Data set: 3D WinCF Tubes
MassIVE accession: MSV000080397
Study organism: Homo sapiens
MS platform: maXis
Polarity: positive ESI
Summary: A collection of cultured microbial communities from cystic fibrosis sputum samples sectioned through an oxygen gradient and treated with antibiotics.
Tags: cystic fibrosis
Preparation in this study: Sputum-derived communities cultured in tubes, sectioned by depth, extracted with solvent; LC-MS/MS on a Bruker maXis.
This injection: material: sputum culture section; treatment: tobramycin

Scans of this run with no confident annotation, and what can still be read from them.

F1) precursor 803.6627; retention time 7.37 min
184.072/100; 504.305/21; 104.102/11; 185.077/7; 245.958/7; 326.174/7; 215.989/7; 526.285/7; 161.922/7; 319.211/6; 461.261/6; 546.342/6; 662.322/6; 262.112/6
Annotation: C45H92N2O7P+; most likely C45H91N2O7P as [M+H]+. No structure assigned.

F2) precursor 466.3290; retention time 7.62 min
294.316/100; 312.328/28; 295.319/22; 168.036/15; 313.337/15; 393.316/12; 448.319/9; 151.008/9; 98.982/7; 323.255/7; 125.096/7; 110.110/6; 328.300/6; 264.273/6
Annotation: Tentatively the lipid LPE O-18:1 (C23H48NO6P, [M+H]+).
Assigned peaks: 448.319 = C23H47NO5P+ (loss of H2O); 323.255 = C20H35O3+; 294.316 = C20H40N+; 125.096 = C8H13O+; 98.982 = H4O4P+

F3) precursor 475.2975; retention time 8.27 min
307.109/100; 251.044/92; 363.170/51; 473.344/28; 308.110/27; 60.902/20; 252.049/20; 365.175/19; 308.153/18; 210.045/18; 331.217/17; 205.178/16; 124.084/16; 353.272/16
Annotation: Best ion formula, uncertain: C28H44O4P+.

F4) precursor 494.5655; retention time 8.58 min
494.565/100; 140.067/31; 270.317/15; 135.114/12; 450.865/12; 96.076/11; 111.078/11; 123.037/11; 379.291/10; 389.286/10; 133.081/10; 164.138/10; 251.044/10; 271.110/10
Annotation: Best ion formula, uncertain: C34H72N+. Some main peaks are unassigned, so the spectrum may be mixed.

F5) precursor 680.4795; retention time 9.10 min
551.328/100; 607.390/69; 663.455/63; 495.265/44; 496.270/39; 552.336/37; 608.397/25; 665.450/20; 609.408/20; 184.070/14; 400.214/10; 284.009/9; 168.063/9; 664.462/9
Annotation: Best ion formula, uncertain: C42H67NO4P+.
Assigned peaks: 663.455 = C42H64O4P+ (loss of NH3); 609.408 = C38H58O4P+ (loss of C4H9N); 607.390 = C38H56O4P+ (loss of C4H11N); 551.328 = C34H48O4P+; 495.265 = C30H40O4P+

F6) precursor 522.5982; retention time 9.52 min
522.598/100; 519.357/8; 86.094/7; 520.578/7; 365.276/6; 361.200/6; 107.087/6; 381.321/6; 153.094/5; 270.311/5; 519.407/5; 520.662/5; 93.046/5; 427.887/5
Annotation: Best ion formula, uncertain: C36H76N+.

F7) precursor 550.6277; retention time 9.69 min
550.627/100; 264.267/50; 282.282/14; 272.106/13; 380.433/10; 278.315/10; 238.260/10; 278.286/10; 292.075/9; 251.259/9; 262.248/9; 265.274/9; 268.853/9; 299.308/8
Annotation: Best ion formula, uncertain: C38H80N+.

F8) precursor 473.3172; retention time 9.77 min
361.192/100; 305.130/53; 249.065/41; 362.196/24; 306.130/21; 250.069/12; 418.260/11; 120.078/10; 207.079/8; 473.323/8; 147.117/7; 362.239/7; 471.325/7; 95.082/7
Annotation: C29H46O3P+; most likely C29H45O3P as [M+H]+. No structure assigned.
Assigned peaks: 361.192 = C21H30O3P+; 305.130 = C17H22O3P+; 249.065 = C13H14O3P+; 147.117 = C11H15+
Ranked candidates for C29H45O3P [M+H]+: CC(C)(C)c1ccc(OP(C)(=O)Oc2ccc(C(C)(C)C)cc2C(C)(C)C)c(C(C)(C)C)c1 0.25; bis(2,4-ditert-butylphenyl) methyl phosphite, COP(Oc1ccc(C(C)(C)C)cc1C(C)(C)C)Oc1ccc(C(C)(C)C)cc1C(C)(C)C 0.14; Cc1cc(C(C)(C)C)c(OP(O)Oc2ccc(C(C)(C)C)cc2C(C)(C)C)c(C(C)(C)C)c1 0.11; something else 0.50

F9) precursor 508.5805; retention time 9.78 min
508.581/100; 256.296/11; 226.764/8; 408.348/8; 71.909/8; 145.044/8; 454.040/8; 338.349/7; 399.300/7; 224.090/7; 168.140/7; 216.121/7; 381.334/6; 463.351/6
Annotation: Best ion formula, uncertain: C35H74N+.

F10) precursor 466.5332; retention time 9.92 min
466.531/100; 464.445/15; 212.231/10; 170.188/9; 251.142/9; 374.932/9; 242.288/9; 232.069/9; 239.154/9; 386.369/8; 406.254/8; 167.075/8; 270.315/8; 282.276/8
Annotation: Best ion formula, uncertain: C32H68N+.

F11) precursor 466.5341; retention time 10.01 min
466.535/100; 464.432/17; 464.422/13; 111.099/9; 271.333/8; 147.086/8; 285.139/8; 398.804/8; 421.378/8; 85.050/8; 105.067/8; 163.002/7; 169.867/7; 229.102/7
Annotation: Best ion formula, uncertain: C32H68N+.

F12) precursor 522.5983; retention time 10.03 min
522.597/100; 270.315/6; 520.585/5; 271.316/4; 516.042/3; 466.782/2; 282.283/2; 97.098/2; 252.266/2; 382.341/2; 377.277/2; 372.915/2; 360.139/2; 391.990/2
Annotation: Best ion formula, uncertain: C36H76N+.

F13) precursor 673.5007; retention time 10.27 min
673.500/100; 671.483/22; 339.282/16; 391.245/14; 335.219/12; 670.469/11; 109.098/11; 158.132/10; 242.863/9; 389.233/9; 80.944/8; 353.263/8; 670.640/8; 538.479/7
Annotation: Best ion formula, uncertain: C39H70NaO7+. Another ion of the same compound would help confirm this.

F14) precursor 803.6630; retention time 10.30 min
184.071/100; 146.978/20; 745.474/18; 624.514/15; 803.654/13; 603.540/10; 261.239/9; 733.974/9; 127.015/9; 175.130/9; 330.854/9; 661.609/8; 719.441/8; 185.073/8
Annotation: Best ion formula, uncertain: C45H92N2O7P+.
Assigned peaks: 803.654 = C45H92N2O7P+ (precursor); 127.015 = C2H8O4P+

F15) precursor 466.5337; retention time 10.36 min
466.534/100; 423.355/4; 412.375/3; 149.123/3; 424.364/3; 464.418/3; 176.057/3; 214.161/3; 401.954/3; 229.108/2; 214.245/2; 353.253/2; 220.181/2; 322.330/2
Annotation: Best ion formula, uncertain: C32H68N+. A better scan would help confirm this.

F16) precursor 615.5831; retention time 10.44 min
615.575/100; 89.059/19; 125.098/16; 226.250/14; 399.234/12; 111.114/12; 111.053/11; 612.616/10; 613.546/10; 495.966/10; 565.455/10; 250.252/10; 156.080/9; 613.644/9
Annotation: Best ion formula, uncertain: C38H76N2NaO2+. Another ion of the same compound would help confirm this.

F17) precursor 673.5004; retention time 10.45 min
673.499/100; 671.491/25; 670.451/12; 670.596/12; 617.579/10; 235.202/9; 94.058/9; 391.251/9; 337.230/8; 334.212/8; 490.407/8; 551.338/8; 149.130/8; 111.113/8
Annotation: Best ion formula, uncertain: C39H70NaO7+. Another ion of the same compound would help confirm this.

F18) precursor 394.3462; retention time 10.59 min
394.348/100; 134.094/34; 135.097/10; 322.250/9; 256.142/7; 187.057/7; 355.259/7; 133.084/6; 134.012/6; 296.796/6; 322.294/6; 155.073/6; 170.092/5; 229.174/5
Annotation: Best ion formula, uncertain: C28H44N+.

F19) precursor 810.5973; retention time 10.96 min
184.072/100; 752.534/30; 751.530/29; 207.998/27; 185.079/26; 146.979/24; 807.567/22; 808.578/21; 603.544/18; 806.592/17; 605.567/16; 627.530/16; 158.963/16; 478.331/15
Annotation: Probably PC 38:4, C46H84NO8P, as [M+H]+.
Assigned peaks: 751.530 = C43H76O8P+ (loss of C3H9N); 627.530 = C41H71O4+; 605.567 = C43H73O+; 478.331 = C24H49NO6P+; 207.998 = C5H7NO6P+; 185.079 = C9H13O4+

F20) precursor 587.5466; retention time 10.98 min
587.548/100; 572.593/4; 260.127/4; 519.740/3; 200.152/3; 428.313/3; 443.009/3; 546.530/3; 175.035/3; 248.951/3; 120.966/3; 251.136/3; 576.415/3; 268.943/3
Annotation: The ion is C36H72N2NaO2+. Another ion of the same compound would help confirm this.

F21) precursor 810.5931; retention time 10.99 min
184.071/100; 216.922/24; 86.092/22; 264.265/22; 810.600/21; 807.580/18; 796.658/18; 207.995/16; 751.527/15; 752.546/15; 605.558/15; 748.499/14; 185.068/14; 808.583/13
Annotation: The ion is C46H85NO8P+. A better scan would help confirm this.

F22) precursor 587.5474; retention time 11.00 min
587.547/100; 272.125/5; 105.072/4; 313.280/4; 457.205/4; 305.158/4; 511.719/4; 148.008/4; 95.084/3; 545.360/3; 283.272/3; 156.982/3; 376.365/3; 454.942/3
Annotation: The ion is C36H72N2NaO2+. Another ion of the same compound would help confirm this.

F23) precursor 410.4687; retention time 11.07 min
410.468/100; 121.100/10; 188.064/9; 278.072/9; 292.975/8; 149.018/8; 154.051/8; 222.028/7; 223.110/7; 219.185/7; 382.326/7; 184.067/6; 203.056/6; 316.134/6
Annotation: Best ion formula, uncertain: C28H60N+. A better scan would help confirm this.

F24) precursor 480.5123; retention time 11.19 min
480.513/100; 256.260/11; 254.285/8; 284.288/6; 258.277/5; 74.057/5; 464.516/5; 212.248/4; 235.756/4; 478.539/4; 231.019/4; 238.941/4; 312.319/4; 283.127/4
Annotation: Best ion formula, uncertain: C32H66NO+. A better scan would help confirm this.

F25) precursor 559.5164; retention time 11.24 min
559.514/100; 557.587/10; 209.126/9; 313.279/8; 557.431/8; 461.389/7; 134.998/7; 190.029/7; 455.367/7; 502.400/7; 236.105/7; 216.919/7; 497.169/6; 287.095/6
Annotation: Best ion formula, uncertain: C34H68N2NaO2+. Another ion of the same compound would help confirm this.

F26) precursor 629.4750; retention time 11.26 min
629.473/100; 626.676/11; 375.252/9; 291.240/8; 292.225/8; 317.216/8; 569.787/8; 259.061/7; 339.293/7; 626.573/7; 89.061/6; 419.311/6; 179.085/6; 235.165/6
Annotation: Best ion formula, uncertain: C37H66NaO6+. Another ion of the same compound would help confirm this.

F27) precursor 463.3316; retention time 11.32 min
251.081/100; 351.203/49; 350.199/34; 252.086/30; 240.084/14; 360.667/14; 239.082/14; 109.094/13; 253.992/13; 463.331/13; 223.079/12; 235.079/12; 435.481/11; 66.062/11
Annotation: Best ion formula, uncertain: C30H43N2O2+.
Assigned peaks: 463.331 = C30H43N2O2+ (precursor); 351.203 = C22H27N2O2+; 251.081 = C15H11N2O2+; 239.082 = C14H11N2O2+
Ranked candidates for C30H42N2O2 [M+H]+: 1,4-bis(octylamino)anthracene-9,10-dione, CCCCCCCCNc1ccc(NCCCCCCCC)c2c1C(=O)c1ccccc1C2=O 0.04; 1-(2-ethylhexylamino)-4-(octylamino)anthracene-9,10-dione, CCCCCCCCNc1ccc(NCC(CC)CCCC)c2c1C(=O)c1ccccc1C2=O 0.04; 1,4-bis(2-ethylhexylamino)anthracene-9,10-dione, CCCCC(CC)CNc1ccc(NCC(CC)CCCC)c2c1C(=O)c1ccccc1C2=O 0.03; something else 0.89

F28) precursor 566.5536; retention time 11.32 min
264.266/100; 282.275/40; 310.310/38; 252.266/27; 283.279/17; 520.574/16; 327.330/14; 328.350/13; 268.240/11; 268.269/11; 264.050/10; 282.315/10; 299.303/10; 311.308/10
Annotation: Probably Cer 36:1;O2, C36H71NO3, as [M+H]+.
Assigned peaks: 310.310 = C20H40NO+; 282.315 = C19H40N+; 264.266 = C18H34N+; 252.266 = C17H34N+

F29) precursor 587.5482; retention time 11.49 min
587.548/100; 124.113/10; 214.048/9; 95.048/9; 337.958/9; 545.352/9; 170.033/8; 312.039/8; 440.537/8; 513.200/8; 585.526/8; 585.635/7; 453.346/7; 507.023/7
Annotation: Best ion formula, uncertain: C36H72N2NaO2+. Another ion of the same compound would help confirm this.
